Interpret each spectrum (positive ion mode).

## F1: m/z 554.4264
{[85.1017,19] "C6H13+",[87.0446,17] "C4H7O2+",[89.0602,47] "C4H9O2+",[91.0579,10],[97.1017,6] "C7H13+",[103.0394,100] "C4H7O3+",[103.0757,24] "C5H11O2+",[131.0704,8] "C6H11O3+",[133.0860,22],[147.0652,12] "C6H11O4+",[147.1016,9] "C7H15O3+",[177.1121,6] "C8H17O4+",[223.0637,14],[225.0428,8],[235.1175,6] "C10H19O6+",[285.0096,14],[285.2786,8] "C18H37O2+",[299.0616,12],[341.1806,6] "C14H29O9+",[355.0699,24],[371.1012,9],[537.3993,5] "C28H57O9+ (NH3 lost)"}
Result: [M+NH4]+ of C28H56O9; a weak lead is CCCCCCCCCCCCCCOCCOCCOCCOCCOCCOCCOCC(=O)O or something close to it. (p = 0.70). Retention 673 s.
Chance of each structure for C28H56O9 [M+NH4]+: CCCCCCCCCCCCCCOCCOCCOCCOCCOCCOCCOCC(=O)O 70%; other 30%

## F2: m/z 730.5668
{[75.0447,6] "C3H7O2+",[101.0966,10] "C6H13O+",[115.0758,5] "C6H11O2+",[115.1121,59] "C7H15O+",[117.0914,35] "C6H13O2+",[173.1538,100] "C10H21O2+",[175.1330,8] "C9H19O3+",[231.1956,10] "C13H27O3+"}
Result: Ion C37H80NO12+, likely [M+NH4]+ of C37H76O12; structure open. Likely class: Organooxygen compounds. (p = 0.90). Retention 666 s.
Chance of each structure for C37H76O12 [M+NH4]+: CCCCOCC(C)OCC(C)OCC(C)OCC(C)OCC(C)OCC(C)OCC(C)OCC(C)OCC(C)OCC(C)OCC(C)O 38%; CCCCOC(C)COC(C)COC(C)COC(C)COC(C)COC(C)COC(C)COC(C)COC(C)COC(C)COC(C)CO 13%; CCCCOCCCOCCCOCCCOCCCOCCCOCCCOCCCOCCCOCCCOCCCOCCCO 3%; other 46%

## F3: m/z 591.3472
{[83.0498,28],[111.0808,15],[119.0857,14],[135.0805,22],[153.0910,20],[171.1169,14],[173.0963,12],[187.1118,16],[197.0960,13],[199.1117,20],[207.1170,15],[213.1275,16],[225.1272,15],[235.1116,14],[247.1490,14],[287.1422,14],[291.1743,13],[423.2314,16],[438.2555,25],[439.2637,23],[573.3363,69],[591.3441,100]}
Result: Neutral losses: H2O to 573.3363. By mass alone: 171.1169 C13H15+, 119.0857 C9H11+, 111.0808 C7H11O+. Retention 665 s.

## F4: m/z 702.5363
{[85.1018,16] "C6H13+",[87.0447,10] "C4H7O2+",[89.0603,100] "C4H9O2+",[97.1017,4] "C7H13+",[117.0913,10] "C6H13O2+",[133.0861,56],[177.1122,19] "C8H17O4+",[271.2631,5] "C17H35O2+"}
Result: Ion C35H76NO12+, likely [M+NH4]+ of C35H72O12; structure open. Likely class: Organooxygen compounds. (p = 0.80). Retention 663 s.
Chance of each structure for C35H72O12 [M+NH4]+: CCCCCCCCCCCCCOCCOCCOCCOCCOCCOCCOCCOCCOCCOCCOCCO 47%; CC(C)CCCCCCCCCCOCCOCCOCCOCCOCCOCCOCCOCCOCCOCCOCCO 4%; other 49%

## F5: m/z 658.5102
{[85.1018,16] "C6H13+",[87.0447,8] "C4H7O2+",[89.0603,100] "C4H9O2+",[97.1017,4] "C7H13+",[117.0913,9] "C6H13O2+",[133.0861,58],[177.1123,19] "C8H17O4+",[271.2632,6] "C17H35O2+",[641.4842,5] "C33H69O11+ (NH3 lost)"}
Result: [M+NH4]+ of C33H68O11; a weak lead is C13-Alcohol-10-ethoxylate, CCCCCCCCCCCCCOCCOCCOCCOCCOCCOCCOCCOCCOCCOCCO or something close to it. Likely class: Organooxygen compounds. (p = 0.52). Retention 663 s.
Chance of each structure for C33H68O11 [M+NH4]+: C13-Alcohol-10-ethoxylate, CCCCCCCCCCCCCOCCOCCOCCOCCOCCOCCOCCOCCOCCOCCO 41%; CC(C)CCCCCCCCCCOCCOCCOCCOCCOCCOCCOCCOCCOCCOCCO 5%; other 54%

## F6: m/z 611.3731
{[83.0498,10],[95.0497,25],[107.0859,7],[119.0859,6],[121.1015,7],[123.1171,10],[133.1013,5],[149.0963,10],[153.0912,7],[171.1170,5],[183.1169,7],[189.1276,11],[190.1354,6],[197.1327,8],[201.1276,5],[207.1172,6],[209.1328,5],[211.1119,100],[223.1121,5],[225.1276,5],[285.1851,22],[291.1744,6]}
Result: Ranked ion formulas (unconfirmed): C40H51O5+, score 0.62. Top candidate: [M+H]+ of C40H50O5. If C40H51O5+: assigned ions: 291.1744 C21H23O+, 285.1851 C19H25O2+, 225.1276 C16H17O+, 223.1121 C16H15O+, 211.1119 C15H15O+, 209.1328 C16H17+, 207.1172 C16H15+, 201.1276 C14H17O+, 197.1327 C15H17+, 189.1276 C13H17O+, 183.1169 C14H15+, 171.1170 C13H15+, 153.0912 C9H13O2+, 123.1171 C9H15+, 119.0859 C9H11+, 107.0859 C8H11+, 95.0497 C6H7O+, 83.0498 C5H7O+. Retention 659 s.

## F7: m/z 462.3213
{[85.0654,12] "C5H9O+",[107.0859,19] "C8H11+",[113.0600,17] "C6H9O2+",[119.0858,8] "C9H11+",[125.0600,7] "C7H9O2+",[125.0963,7] "C8H13O+",[131.0857,9] "C10H11+",[135.0806,23],[145.1013,8],[149.0962,12],[153.0910,9] "C9H13O2+",[157.1014,7] "C12H13+",[163.0754,17] "C10H11O2+",[167.1067,7] "C10H15O2+",[173.1326,11] "C13H17+",[185.1326,26] "C14H17+",[187.1483,9] "C14H19+",[195.1017,100] "C11H15O3+",[217.1587,9] "C15H21O+",[227.1272,11] "C12H19O4+",[273.1637,10],[349.2161,7] "C24H29O2+ (C3H15NO3 lost)"}
Result: Ion C27H44NO5+, likely [M+NH4]+ of C27H40O5; structure open. (p = 0.86). Retention 666 s.

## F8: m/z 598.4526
{[83.0861,4] "C6H11+",[85.1018,20] "C6H13+",[87.0447,21] "C4H7O2+",[89.0603,54] "C4H9O2+",[97.1018,6] "C7H13+",[103.0394,100] "C4H7O3+",[103.0758,15] "C5H11O2+",[111.1171,4] "C8H15+",[117.0549,11] "C5H9O3+",[117.0913,7] "C6H13O2+",[131.0705,8] "C6H11O3+",[133.0861,23],[147.0652,11] "C6H11O4+",[147.1016,7] "C7H15O3+",[175.0967,5] "C8H15O4+",[177.1123,9] "C8H17O4+",[191.0913,6] "C8H15O5+",[235.1171,5] "C10H19O6+",[285.2787,8] "C18H37O2+",[329.3045,5] "C20H41O3+",[385.2065,4] "C16H33O10+",[598.4608,5]}
Result: [M+NH4]+ of C30H60O10; a weak lead is CCCCCCCCCCCCCCOCCOCCOCCOCCOCCOCCOCCOCC(=O)O or something close to it. (p = 0.61). Retention 674 s.
Chance of each structure for C30H60O10 [M+NH4]+: CCCCCCCCCCCCCCOCCOCCOCCOCCOCCOCCOCCOCC(=O)O 61%; other 39%

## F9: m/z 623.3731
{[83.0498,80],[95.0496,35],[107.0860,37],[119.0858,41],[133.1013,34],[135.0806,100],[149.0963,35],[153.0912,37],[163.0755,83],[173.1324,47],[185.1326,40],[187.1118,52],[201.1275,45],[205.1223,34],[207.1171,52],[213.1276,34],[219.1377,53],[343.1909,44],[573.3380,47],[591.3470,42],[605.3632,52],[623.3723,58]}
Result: Neutral losses: H2O to 605.3632, CH4O to 591.3470. By mass alone: 173.1324 C13H17+, 153.0912 C9H13O2+, 119.0858 C9H11+, 107.0860 C8H11+, 95.0496 C6H7O+. Retention 667 s.

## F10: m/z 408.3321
{[77.0604,10] "C3H9O2+",[85.1018,26] "C6H13+",[87.0447,72] "C4H7O2+",[89.0603,55],[97.1017,4] "C7H13+",[103.0395,93] "C4H7O3+",[103.0758,38] "C5H11O2+",[107.0708,9] "C4H11O3+",[117.0551,6] "C5H9O3+",[131.0705,8] "C6H11O3+",[133.0862,10],[147.0655,5] "C6H11O4+",[147.1017,47] "C7H15O3+",[149.0235,4],[163.0966,100] "C7H15O4+",[191.0916,26] "C8H15O5+",[195.1228,8] "C8H19O5+",[209.1022,42] "C8H17O6+ (C13H29N lost)",[271.2634,15] "C17H35O2+ (C4H11NO4 lost)",[391.3029,14]}
Result: [M+NH4]+ of C21H42O6; a weak lead is 2-[2-[2-(2-tridecoxyethoxy)ethoxy]ethoxy]acetic acid, CCCCCCCCCCCCCOCCOCCOCCOCC(=O)O or something close to it. (p = 0.52). Retention 663 s.
Chance of each structure for C21H42O6 [M+NH4]+: 2-[2-[2-(2-tridecoxyethoxy)ethoxy]ethoxy]acetic acid, CCCCCCCCCCCCCOCCOCCOCCOCC(=O)O 52%; tridecyl 2-[2-[2-(2-hydroxyethoxy)ethoxy]ethoxy]acetate, CCCCCCCCCCCCCOC(=O)COCCOCCOCCO 14%; other 34%

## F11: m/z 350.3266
{[85.1018,4] "C6H13+",[89.0603,80],[107.0707,5] "C4H11O3+",[133.0860,13],[151.0965,100] "C6H15O4+ (C13H29N lost)"}
Result: [M+NH4]+ of C19H40O4; a weak lead is 2-[2-(2-tridecoxyethoxy)ethoxy]ethanol, CCCCCCCCCCCCCOCCOCCOCCO or something close to it. Likely class: Organooxygen compounds. (p = 0.50). Retention 665 s.
Chance of each structure for C19H40O4 [M+NH4]+: 2-[2-(2-tridecoxyethoxy)ethoxy]ethanol, CCCCCCCCCCCCCOCCOCCOCCO 50%; 2-[2-(2-tridecan-2-yloxyethoxy)ethoxy]ethanol, CCCCCCCCCCCC(C)OCCOCCOCCO 9%; other 41%

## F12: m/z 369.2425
{[75.0447,100] "C3H7O2+",[115.0757,15] "C6H11O2+",[125.0964,24] "C8H13O+",[129.0913,17] "C7H13O2+",[135.0806,10],[171.1167,8] "C13H15+ (C11H18O3 lost)",[175.1483,8] "C13H19+ (C11H14O3 lost)",[199.1118,17] "C14H15O+ (C10H18O2 lost)",[221.1327,9] "C17H17+ (C7H16O3 lost)",[223.1481,8] "C17H19+ (C7H14O3 lost)",[238.1353,10] "C17H18O+•",[249.1638,7] "C19H21+ (C5H12O3 lost)",[253.1587,35] "C18H21O+ (C6H12O2 lost)",[258.1405,24],[273.1638,26] "C21H21+ (C3H12O3 lost)",[275.1436,9],[279.1740,11] "C20H23O+ (C4H10O2 lost)",[281.1543,12] "C19H21O2+ (C5H12O lost)",[290.1665,18] "C21H22O+•",[305.1900,49] "C22H25O+ (C2H8O2 lost)",[337.2162,41] "C23H29O2+ (CH4O lost)",[369.2433,25] "C24H33O3+ (precursor)"}
Result: Ion formula probably C24H33O3+. (p = 0.84). Retention 667 s.

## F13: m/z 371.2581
{[75.0447,100] "C3H7O2+",[109.1015,20] "C8H13+",[119.0857,8] "C9H11+",[121.1014,9],[133.1012,14],[135.0805,17],[149.0961,9],[151.1117,21] "C10H15O+",[165.0910,12] "C10H13O2+",[173.0961,21] "C12H13O+ (C12H22O2 lost)",[187.1117,27] "C13H15O+ (C11H20O2 lost)",[199.1117,8] "C14H15O+ (C10H20O2 lost)",[213.1273,7] "C15H17O+ (C9H18O2 lost)",[237.1272,11],[239.1429,8] "C17H19O+ (C7H16O2 lost)",[251.1429,16],[260.1559,10],[267.1741,8] "C19H23O+ (C5H12O2 lost)",[275.1792,15] "C21H23+ (C3H12O3 lost)",[307.2054,39] "C22H27O+ (C2H8O2 lost)",[339.2317,21] "C23H31O2+ (CH4O lost)",[371.2584,10] "C24H35O3+ (precursor)"}
Result: Ion formula probably C24H35O3+. (p = 0.89). Retention 662 s.

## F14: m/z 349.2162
{[95.0497,13] "C6H7O+",[105.0703,11] "C8H9+",[107.0859,15] "C8H11+",[119.0858,16] "C9H11+",[121.0651,16] "C8H9O+",[123.0807,15],[131.0857,19] "C10H11+",[133.1013,32],[135.0806,78],[145.1013,18],[151.0754,11] "C9H11O2+ (C15H18 lost)",[157.1013,11] "C12H13+ (C12H16O2 lost)",[159.1170,13] "C12H15+ (C12H14O2 lost)",[161.0961,12] "C11H13O+ (C13H16O lost)",[163.0754,60] "C10H11O2+ (C14H18 lost)",[171.1169,24] "C13H15+ (C11H14O2 lost)",[173.1326,100] "C13H17+ (C11H12O2 lost)",[189.1275,18] "C13H17O+ (C11H12O lost)",[203.1067,15] "C13H15O2+ (C11H14 lost)",[251.1794,14] "C19H23+ (C5H6O2 lost)",[267.1742,11] "C19H23O+ (C5H6O lost)",[349.2169,24] "C24H29O2+ (precursor)"}
Result: Ion formula probably C24H29O2+. This scan alone may not settle the call. (p = 0.87). Retention 670 s.

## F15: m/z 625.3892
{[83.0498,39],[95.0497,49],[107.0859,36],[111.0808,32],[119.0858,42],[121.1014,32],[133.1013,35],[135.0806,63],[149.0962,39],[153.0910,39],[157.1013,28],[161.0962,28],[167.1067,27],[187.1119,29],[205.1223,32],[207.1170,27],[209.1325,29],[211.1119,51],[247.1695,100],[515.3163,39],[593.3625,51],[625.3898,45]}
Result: Neutral losses: CH4O to 593.3625. Ranked ion formulas (unconfirmed): C41H53O5+, score 0.63. Top candidate: [M+H]+ of C41H52O5. If C41H53O5+: fragment formulas: 593.3625 C40H49O4+, 515.3163 C34H43O4+, 247.1695 C16H23O2+, 211.1119 C15H15O+, 209.1325 C16H17+, 207.1170 C16H15+, 205.1223 C13H17O2+, 187.1119 C13H15O+, 167.1067 C10H15O2+, 161.0962 C11H13O+, 157.1013 C12H13+, 153.0910 C9H13O2+, 119.0858 C9H11+, 111.0808 C7H11O+, 107.0859 C8H11+, 95.0497 C6H7O+, 83.0498 C5H7O+. Retention 659 s.

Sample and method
Organism listed for the study: Bacillariophyta
Acquired on: Q Exactive
Preparation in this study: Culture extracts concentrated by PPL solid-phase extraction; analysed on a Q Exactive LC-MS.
Sample: extract: PPL solid-phase extraction
Dataset: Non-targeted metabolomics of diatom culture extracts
